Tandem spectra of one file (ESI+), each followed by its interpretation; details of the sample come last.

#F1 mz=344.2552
* 245.1861 / 4
* 233.1500 / 3
* 227.1755 / 6 = C12H23N2O2+ (C5H11NO2 lost)
* 215.1393 / 7 = C10H19N2O3+ (C7H15NO lost)
* 213.1602 / 13 = C11H21N2O2+ (C6H13NO2 lost)
* 199.1811 / 13 = C11H23N2O+ (C6H11NO3 lost)
* 187.1446 / 14 = C9H19N2O2+ (C8H15NO2 lost)
* 186.1688 / 4
* 185.1653 / 41 = C10H21N2O+ (C7H13NO3 lost)
* 132.1022 / 3
* 87.0999 / 4
* 86.0966 / 100 = C5H12N+
* 84.0810 / 3
* 72.0811 / 27 = C4H10N+
* 70.0655 / 6 = C4H8N+
What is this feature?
Tentatively Val-Leu-Ile, CCC(C)C(NC(=O)C(CC(C)C)NC(=O)C(N)C(C)C)C(=O)O or a related isomer (C17H33N3O4, [M+H]+). Likely class: Polypeptides. tR 155 s.
Candidates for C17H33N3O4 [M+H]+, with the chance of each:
  0.06 Val-Ile-Ile, CCC(C)C(NC(=O)C(NC(=O)C(N)C(C)C)C(C)CC)C(=O)O
  0.04 Val-Ile-Leu, CCC(C)C(NC(=O)C(N)C(C)C)C(=O)NC(CC(C)C)C(=O)O
  0.03 Val-Leu-Ile, CCC(C)C(NC(=O)C(CC(C)C)NC(=O)C(N)C(C)C)C(=O)O
  0.87 something else

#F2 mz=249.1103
* 249.1099 / 61 = precursor
* 213.1488 / 3
* 195.1385 / 4
* 186.0482 / 4
* 185.0449 / 36
* 158.0530 / 8
* 157.0497 / 100 = C7H9O4+ (C5H9Na lost)
* 157.0133 / 38
* 140.0063 / 4
* 139.0030 / 51
* 135.1171 / 4
* 133.0499 / 17 = C5H9O4+ (C7H9Na lost)
* 129.0185 / 11 = C5H5O4+ (C7H13Na lost)
* 115.0392 / 4 = C5H7O3+ (C7H11NaO lost)
* 111.0079 / 7 = C5H3O3+ (C7H15NaO lost)
* 105.0184 / 9 = C3H5O4+ (C9H13Na lost)
* 81.0701 / 3
* 68.9975 / 3
Which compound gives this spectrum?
Ion formula probably C12H18NaO4+. tR 157 s.

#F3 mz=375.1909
* 375.1916 / 31 = precursor
* 339.1708 / 16 = C20H23N2O3+ (2 H2O lost)
* 316.1744 / 18
* 315.1705 / 94 = C18H23N2O3+ (C2H4O2 lost)
* 312.1593 / 20 = C19H22NO3+ (CH5NO2 lost)
* 297.1600 / 19 = C18H21N2O2+ (C2H6O3 lost)
* 285.1598 / 10 = C17H21N2O2+ (C3H6O3 lost)
* 252.1384 / 26 = C17H18NO+ (C3H9NO4 lost)
* 243.1340 / 14 = C11H19N2O4+ (C9H8O lost)
* 233.1650 / 16 = C14H21N2O+ (C6H6O4 lost)
* 224.1436 / 13 = C16H18N+ (C4H9NO5 lost)
* 222.1278 / 9 = C16H16N+ (C4H11NO5 lost)
* 215.1393 / 27 = C10H19N2O3+ (C10H8O2 lost)
* 210.0917 / 11 = C14H12NO+ (C6H15NO4 lost)
* 205.0974 / 11 = C11H13N2O2+ (C9H14O3 lost)
* 197.1290 / 19 = C10H17N2O2+ (C10H10O3 lost)
* 188.0710 / 27 = C11H10NO2+ (C9H17NO3 lost)
* 186.0918 / 12 = C12H12NO+ (C8H15NO4 lost)
* 168.0811 / 14 = C12H10N+
* 143.1183 / 13 = C7H15N2O+
* 132.1023 / 33 = C6H14NO2+
* 130.0867 / 21 = C6H12NO2+
* 120.0810 / 31 = C8H10N+
* 116.0709 / 32 = C5H10NO2+
* 86.0966 / 100 = C5H12N+
* 84.0809 / 72 = C5H10N+
* 72.0811 / 16 = C4H10N+
* 70.0655 / 14 = C4H8N+
Which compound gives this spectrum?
Likely formula C20H26N2O5 ([M+H]+, ion C20H27N2O5+). This scan alone may not settle the call. tR 157 s.

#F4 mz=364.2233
* 364.2212 / 5 = precursor
* 313.1071 / 36
* 265.1547 / 4 = C14H21N2O3+ (C5H9NO lost)
* 253.1524 / 8
* 221.0810 / 77 = C12H13O4+ (C7H17N3 lost)
* 207.1132 / 8 = C11H15N2O2+ (C8H15NO2 lost)
* 203.0707 / 12 = C12H11O3+ (C7H19N3O lost)
* 199.1446 / 29 = C10H19N2O2+ (C9H11NO2 lost)
* 195.0659 / 5 = C10H11O4+ (C9H19N3 lost)
* 191.0706 / 12 = C11H11O3+ (C8H19N3O lost)
* 183.0657 / 4 = C9H11O4+ (C10H19N3 lost)
* 177.0551 / 8 = C10H9O3+ (C9H21N3O lost)
* 172.1524 / 6
* 171.1494 / 74 = C9H19N2O+ (C10H11NO3 lost)
* 170.0601 / 4
* 166.0864 / 11 = C9H12NO2+ (C10H18N2O2 lost)
* 161.0598 / 55 = C10H9O2+
* 149.0600 / 49 = C9H9O2+
* 127.0756 / 3
* 123.0443 / 14 = C7H7O2+
* 120.0811 / 14 = C8H10N+
* 116.0709 / 7 = C5H10NO2+
* 86.0966 / 16 = C5H12N+
* 84.0809 / 14 = C5H10N+
* 73.0844 / 6
* 72.0811 / 100 = C4H10N+
* 70.0655 / 11 = C4H8N+
* 55.0548 / 5 = C4H7+
What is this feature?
Tentatively Val-Phe-Val, CC(C)C(N)C(=O)NC(Cc1ccccc1)C(=O)NC(C(=O)O)C(C)C or a related isomer (C19H29N3O4, [M+H]+). This scan alone may not settle the call. tR 158 s.
Candidates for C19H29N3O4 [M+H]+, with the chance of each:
  0.06 Phe-Val-Val, CC(C)C(NC(=O)C(NC(=O)C(N)Cc1ccccc1)C(C)C)C(=O)O
  0.04 Val-Phe-Val, CC(C)C(N)C(=O)NC(Cc1ccccc1)C(=O)NC(C(=O)O)C(C)C
  0.90 something else

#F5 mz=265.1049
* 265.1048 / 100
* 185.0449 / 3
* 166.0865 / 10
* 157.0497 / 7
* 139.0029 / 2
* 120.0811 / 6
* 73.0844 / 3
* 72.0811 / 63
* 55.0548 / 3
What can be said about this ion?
The ion is C12H18NaO5+. Another ion of the same compound would help confirm this. tR 158 s.

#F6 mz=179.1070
* 179.1070 / 19 = precursor
* 161.0963 / 13 = C11H13O+ (H2O lost)
* 137.0965 / 11 = C9H13O+ (C2H2O lost)
* 133.1016 / 28 = C10H13+ (CH2O2 lost)
* 120.0891 / 9
* 119.0858 / 100 = C9H11+ (C2H4O2 lost)
* 117.0701 / 6 = C9H9+ (C2H6O2 lost)
* 105.0701 / 4 = C8H9+ (C3H6O2 lost)
* 91.0543 / 18 = C7H7+ (C4H8O2 lost)
Identity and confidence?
Likely formula C11H14O2 ([M+H]+, ion C11H15O2+). tR 158 s.

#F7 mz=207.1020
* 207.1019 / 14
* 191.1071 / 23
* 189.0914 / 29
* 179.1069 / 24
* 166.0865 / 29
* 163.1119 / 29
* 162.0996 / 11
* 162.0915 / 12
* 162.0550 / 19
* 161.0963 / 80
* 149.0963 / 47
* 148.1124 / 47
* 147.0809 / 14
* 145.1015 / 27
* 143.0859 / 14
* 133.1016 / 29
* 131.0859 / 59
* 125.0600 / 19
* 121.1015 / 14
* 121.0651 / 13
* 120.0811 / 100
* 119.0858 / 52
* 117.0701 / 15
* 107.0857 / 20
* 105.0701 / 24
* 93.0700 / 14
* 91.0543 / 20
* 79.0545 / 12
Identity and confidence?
Neutral losses: H2O to 189.0914, CO2 to 163.1119, CH2O2 to 161.0963, C2H2O3 to 133.1016. Fragments with one fitting formula: 163.1119 C11H15O+, 149.0963 C10H13O+, 145.1015 C11H13+, 143.0859 C11H11+, 133.1016 C10H13+, 131.0859 C10H11+, 125.0600 C7H9O2+, 121.1015 C9H13+, 121.0651 C8H9O+, 119.0858 C9H11+, 117.0701 C9H9+, 107.0857 C8H11+, 105.0701 C8H9+, 93.0700 C7H9+, 91.0543 C7H7+, 79.0545 C6H7+. Often a marker: 91.0543 (benzyl or tropylium); isomers are possible. tR 159 s.

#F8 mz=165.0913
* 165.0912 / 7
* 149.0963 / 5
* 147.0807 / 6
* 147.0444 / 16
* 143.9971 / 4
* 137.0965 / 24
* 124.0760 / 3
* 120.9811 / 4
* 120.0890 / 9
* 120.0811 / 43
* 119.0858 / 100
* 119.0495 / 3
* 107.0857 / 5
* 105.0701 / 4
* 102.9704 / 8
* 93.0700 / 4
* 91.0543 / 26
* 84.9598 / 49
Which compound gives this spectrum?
Neutral losses: CO to 137.0965, CH2O2 to 119.0858. Fragments with one fitting formula: 137.0965 C9H13O+, 120.0811 C8H10N+, 119.0858 C9H11+, 91.0543 C7H7+. Often a marker: 120.0811 (phenylalanine immonium), 91.0543 (benzyl or tropylium); isomers are possible. tR 159 s.

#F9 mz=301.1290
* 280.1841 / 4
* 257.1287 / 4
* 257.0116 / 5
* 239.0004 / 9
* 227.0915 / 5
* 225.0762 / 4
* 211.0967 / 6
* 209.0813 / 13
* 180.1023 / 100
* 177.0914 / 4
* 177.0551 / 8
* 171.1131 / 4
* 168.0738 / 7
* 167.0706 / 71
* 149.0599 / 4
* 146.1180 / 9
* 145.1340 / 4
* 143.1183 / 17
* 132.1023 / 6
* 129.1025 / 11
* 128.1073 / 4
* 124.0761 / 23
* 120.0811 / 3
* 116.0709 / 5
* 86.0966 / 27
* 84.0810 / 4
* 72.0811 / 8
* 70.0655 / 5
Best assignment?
Fragments with one fitting formula: 167.0706 C9H11O3+, 146.1180 C7H16NO2+, 143.1183 C7H15N2O+, 132.1023 C6H14NO2+, 129.1025 C6H13N2O+, 124.0761 C7H10NO+, 86.0966 C5H12N+, 72.0811 C4H10N+. Often a marker: 86.0966 (leucine or isoleucine immonium); isomers are possible. tR 161 s.

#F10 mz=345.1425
* 345.1424 / 100 = precursor
* 327.1317 / 2 = C16H20N2NaO4+ (H2O lost)
* 245.1863 / 4
* 231.1705 / 2
* 227.1757 / 3
* 214.1639 / 3
* 213.1601 / 12
* 207.0507 / 5
* 206.0425 / 3 = C8H9NNaO4+ (C8H13NO lost)
* 205.0671 / 4
* 204.0636 / 32 = C9H11NNaO3+ (C7H11NO2 lost)
* 201.1242 / 2
* 199.1811 / 5
* 187.1445 / 3 = C9H19N2O2+ (C7H3NaO3 lost)
* 186.1688 / 6
* 185.1653 / 31
* 173.1287 / 5 = C8H17N2O2+ (C8H5NaO3 lost)
* 146.0580 / 3 = C7H9NNaO+ (C9H13NO4 lost)
* 132.1023 / 3 = C6H14NO2+
* 116.0709 / 2
* 87.0999 / 4
* 86.0966 / 50 = C5H12N+
* 84.0809 / 2
* 73.0845 / 2
* 72.0811 / 25 = C4H10N+
Which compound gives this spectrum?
Ion formula probably C16H22N2NaO5+. Another ion of the same compound would help confirm this. tR 161 s.

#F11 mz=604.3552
* 305.1600 / 3
* 199.0971 / 4
* 195.1233 / 4 = C8H19O5+
* 177.1127 / 9 = C8H17O4+
* 175.0969 / 3
* 173.0812 / 6 = C8H13O4+
* 155.0706 / 16 = C8H11O3+
* 137.0603 / 4 = C8H9O2+
* 134.0897 / 3
* 133.0863 / 54 = C6H13O3+
* 131.0708 / 7 = C6H11O3+
* 129.0550 / 4
* 125.0602 / 8 = C7H9O2+
* 116.0709 / 3
* 111.0444 / 18 = C6H7O2+
* 99.0442 / 34 = C5H7O2+
* 95.0492 / 4
* 90.0631 / 4
* 89.0598 / 100 = C4H9O2+
* 87.0442 / 36 = C4H7O2+
* 86.0966 / 8
* 84.0810 / 6
* 83.0494 / 8 = C5H7O+
* 73.0288 / 4
* 72.0811 / 4
* 70.0655 / 8
* 69.0339 / 13 = C4H5O+
Identity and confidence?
Likely formula C26H50O14 ([M+NH4]+, ion C26H54NO14+). tR 162 s.
Candidates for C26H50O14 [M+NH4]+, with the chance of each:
  0.11 OCCOCCOCCOCCOCCOC1COC2C(OCCOCCOCCOCCOCCO)COC12 (in silico)
  0.04 OCCOCCOCCOCCOCCOCCOC1COC2C(OCCOCCOCCOCCO)COC12 (in silico)
  0.85 something else

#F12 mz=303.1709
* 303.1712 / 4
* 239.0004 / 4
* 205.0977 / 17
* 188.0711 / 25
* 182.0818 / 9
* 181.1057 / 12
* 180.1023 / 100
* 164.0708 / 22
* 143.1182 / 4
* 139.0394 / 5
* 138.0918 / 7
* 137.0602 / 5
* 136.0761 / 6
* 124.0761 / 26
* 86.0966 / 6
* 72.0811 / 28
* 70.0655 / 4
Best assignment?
Ranked ion formulas (unconfirmed): C17H23N2O3+ (score 0.73, explains 89%). The first would be C17H22N2O3 as [M+H]+. Under C17H23N2O3+: assigned ions: 205.0977 C11H13N2O2+, 188.0711 C11H10NO2+, 182.0818 C9H12NO3+, 180.1023 C10H14NO2+, 164.0708 C9H10NO2+, 139.0394 C7H7O3+, 138.0918 C8H12NO+, 137.0602 C8H9O2+, 136.0761 C8H10NO+, 124.0761 C7H10NO+, 86.0966 C5H12N+, 72.0811 C4H10N+. tR 162 s.

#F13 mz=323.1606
* 183.0851 / 8
* 182.0817 / 91 = C9H12NO3+ (C7H11NO2 lost)
* 165.0742 / 10
* 164.0708 / 100 = C9H10NO2+ (C7H13NO3 lost)
* 136.0761 / 9 = C8H10NO+ (C8H13NO4 lost)
* 126.0917 / 6 = C7H12NO+ (C9H11NO4 lost)
* 124.0760 / 22 = C7H10NO+ (C9H13NO4 lost)
Annotation?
Ion formula probably C16H23N2O5+. tR 164 s.

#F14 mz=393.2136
* 263.1391 / 10 = C14H19N2O3+ (C5H10N2O2 lost)
* 262.1188 / 14 = C13H16N3O3+ (C6H13NO2 lost)
* 235.1273 / 8
* 235.1081 / 18 = C12H15N2O3+ (C7H14N2O2 lost)
* 234.1239 / 64 = C12H16N3O2+ (C7H13NO3 lost)
* 217.0975 / 23 = C12H13N2O2+ (C7H16N2O3 lost)
* 200.1400 / 33 = C9H18N3O2+ (C10H11NO3 lost)
* 200.0711 / 6 = C12H10NO2+ (C7H19N3O3 lost)
* 184.0432 / 8
* 183.1131 / 7 = C9H15N2O2+
* 175.0869 / 22 = C10H11N2O+
* 172.0759 / 10 = C11H10NO+
* 166.0866 / 12 = C9H12NO2+
* 155.1181 / 8 = C8H15N2O+
* 150.0270 / 14
* 149.0237 / 25 = C8H5O3+
* 143.1184 / 8 = C7H15N2O+
* 141.1027 / 6 = C7H13N2O+
* 132.1024 / 8 = C6H14NO2+
* 130.0656 / 26 = C9H8N+
* 121.0844 / 8
* 120.0811 / 100 = C8H10N+
* 104.0530 / 9
* 87.0554 / 5 = C3H7N2O+
* 86.0966 / 61 = C5H12N+
* 84.0810 / 9 = C5H10N+
* 72.0810 / 8 = C4H10N+
* 70.0655 / 19 = C4H8N+
Identity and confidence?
Tentatively Asn-Phe-Leu, CC(C)CC(NC(=O)C(Cc1ccccc1)NC(=O)C(N)CC(N)=O)C(=O)O or a related isomer (C19H28N4O5, [M+H]+). tR 164 s.
Candidates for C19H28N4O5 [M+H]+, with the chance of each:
  0.32 Asn-Phe-Leu, CC(C)CC(NC(=O)C(Cc1ccccc1)NC(=O)C(N)CC(N)=O)C(=O)O
  0.09 Asn-Phe-Ile, CCC(C)C(NC(=O)C(Cc1ccccc1)NC(=O)C(N)CC(N)=O)C(=O)O
  0.59 something else

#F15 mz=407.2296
* 389.2182 / 10 = C20H29N4O4+ (H2O lost)
* 279.1706 / 6 = C15H23N2O3+ (C5H8N2O2 lost)
* 277.1184 / 8 = C14H17N2O4+ (C6H14N2O lost)
* 259.1083 / 9 = C14H15N2O3+ (C6H16N2O2 lost)
* 249.1236 / 25 = C13H17N2O3+ (C7H14N2O2 lost)
* 243.1343 / 7 = C11H19N2O4+ (C9H12N2O lost)
* 242.1502 / 7 = C11H20N3O3+ (C9H11NO2 lost)
* 231.1131 / 37 = C13H15N2O2+ (C7H16N2O3 lost)
* 224.1397 / 12 = C11H18N3O2+ (C9H13NO3 lost)
* 215.1392 / 12 = C10H19N2O3+ (C10H12N2O2 lost)
* 214.1553 / 11 = C10H20N3O2+ (C10H11NO3 lost)
* 197.1291 / 21 = C10H17N2O2+
* 196.1451 / 28 = C10H18N3O+
* 186.0919 / 9 = C12H12NO+
* 180.1024 / 5 = C10H14NO2+
* 166.0865 / 47 = C9H12NO2+
* 136.0763 / 6 = C8H10NO+
* 132.1023 / 58 = C6H14NO2+
* 129.0662 / 6 = C5H9N2O2+
* 121.0844 / 5
* 120.0811 / 93 = C8H10N+
* 102.0552 / 6 = C4H8NO2+
* 86.0966 / 100 = C5H12N+
* 84.0809 / 6 = C5H10N+
* 84.0445 / 18 = C4H6NO+
* 83.0606 / 8 = C4H7N2+
* 72.0811 / 5 = C4H10N+
* 70.0655 / 9 = C4H8N+
Annotation?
Tentatively Gln-Leu-Phe, CC(C)CC(NC(=O)C(N)CCC(N)=O)C(=O)NC(Cc1ccccc1)C(=O)O or a related isomer (C20H30N4O5, [M+H]+). Likely class: Polypeptides. tR 165 s.

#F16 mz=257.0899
* 257.0898 / 100 = precursor
* 241.1634 / 1
* 240.1596 / 14
* 238.1440 / 1
* 220.1331 / 1
* 212.1650 / 1
* 212.1284 / 2
* 194.1542 / 1
* 142.0867 / 1 = C7H12NO2+ (C5H2NNaO lost)
* 126.0917 / 1 = C7H12NO+ (C5H2NNaO2 lost)
* 125.0965 / 2 = C8H13O+ (C4HN2NaO2 lost)
* 116.0709 / 14 = C5H10NO2+ (C7H4NNaO lost)
* 97.1013 / 2
* 95.0857 / 1 = C7H11+ (C5H3N2NaO3 lost)
* 86.0966 / 1
* 81.0701 / 1 = C6H9+ (C6H5N2NaO3 lost)
* 70.0655 / 6 = C4H8N+ (C8H6NNaO3 lost)
* 69.0703 / 1 = C5H9+ (C7H5N2NaO3 lost)
* 55.0547 / 1 = C4H7+
Which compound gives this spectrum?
Tentatively 4-(2-hydroxyethyl)-6,7-dimethyl-1H-quinoxaline-2,3-dione, Cc1cc2[nH]c(=O)c(=O)n(CCO)c2cc1C (C12H14N2O3, [M+Na]+). Another ion of the same compound would help confirm this. tR 165 s.

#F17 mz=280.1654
* 264.0917 / 6
* 245.1387 / 5
* 239.1756 / 3
* 237.0701 / 3
* 236.1113 / 14
* 235.1079 / 100 = C12H15N2O3+ (C2H7N lost)
* 217.0974 / 17 = C12H13N2O2+ (C2H9NO lost)
* 191.0819 / 8 = C10H11N2O2+ (C4H11NO lost)
* 176.1439 / 6 = C12H18N+ (C2H4N2O3 lost)
* 132.1022 / 3
* 121.0844 / 4
* 120.0811 / 24 = C8H10N+ (C6H12N2O3 lost)
* 86.0966 / 6 = C5H12N+ (C9H10N2O3 lost)
* 84.0809 / 3
* 72.0811 / 5 = C4H10N+
What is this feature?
Ion formula probably C14H22N3O3+. tR 166 s.

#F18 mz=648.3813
* 261.1337 / 3
* 180.1022 / 8 = C10H14NO2+
* 177.1127 / 7 = C8H17O4+
* 173.0812 / 10 = C8H13O4+
* 155.0705 / 22 = C8H11O3+
* 137.0599 / 4
* 133.0863 / 55 = C6H13O3+
* 131.0706 / 4
* 129.1027 / 5
* 129.0552 / 3
* 125.0599 / 8 = C7H9O2+
* 120.0811 / 7
* 111.0443 / 16 = C6H7O2+
* 110.0714 / 5
* 107.0704 / 4
* 99.0441 / 33 = C5H7O2+
* 95.0492 / 5 = C6H7O+
* 89.0598 / 100 = C4H9O2+
* 87.0442 / 43 = C4H7O2+
* 86.0965 / 13
* 84.0809 / 6
* 84.0445 / 3
* 83.0493 / 10 = C5H7O+
* 73.0651 / 3
* 73.0287 / 4 = C3H5O2+
* 72.0811 / 5
* 70.0655 / 16
* 69.0339 / 17 = C4H5O+
What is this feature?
Likely formula C28H54O15 ([M+NH4]+, ion C28H58NO15+). tR 166 s.

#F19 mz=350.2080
* 279.1703 / 4
* 219.1130 / 17 = C12H15N2O2+ (C6H13NO2 lost)
* 192.1218 / 7
* 191.1183 / 63 = C11H15N2O+ (C7H13NO3 lost)
* 164.0708 / 4
* 157.1339 / 5 = C8H17N2O+ (C10H11NO3 lost)
* 149.0600 / 9 = C9H9O2+
* 132.1022 / 5 = C6H14NO2+
* 121.0844 / 8
* 120.0811 / 100 = C8H10N+
* 86.0966 / 14 = C5H12N+
Annotation?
Tentatively Ala-Phe-Ile, CCC(C)C(NC(=O)C(Cc1ccccc1)NC(=O)C(C)N)C(=O)O or a related isomer (C18H27N3O4, [M+H]+). tR 167 s.
Candidates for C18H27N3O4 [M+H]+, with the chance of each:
  0.16 Ala-Phe-Leu, CC(C)CC(NC(=O)C(Cc1ccccc1)NC(=O)C(C)N)C(=O)O
  0.12 Ala-Phe-Ile, CCC(C)C(NC(=O)C(Cc1ccccc1)NC(=O)C(C)N)C(=O)O
  0.72 something else

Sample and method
Organism or sample type: Homo sapiens
Instrument: Q Exactive
Preparation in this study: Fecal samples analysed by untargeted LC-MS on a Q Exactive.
Clinical group: inflammatory bowel disease
Material: feces
Project: IBD Stool Samples Metabolomics
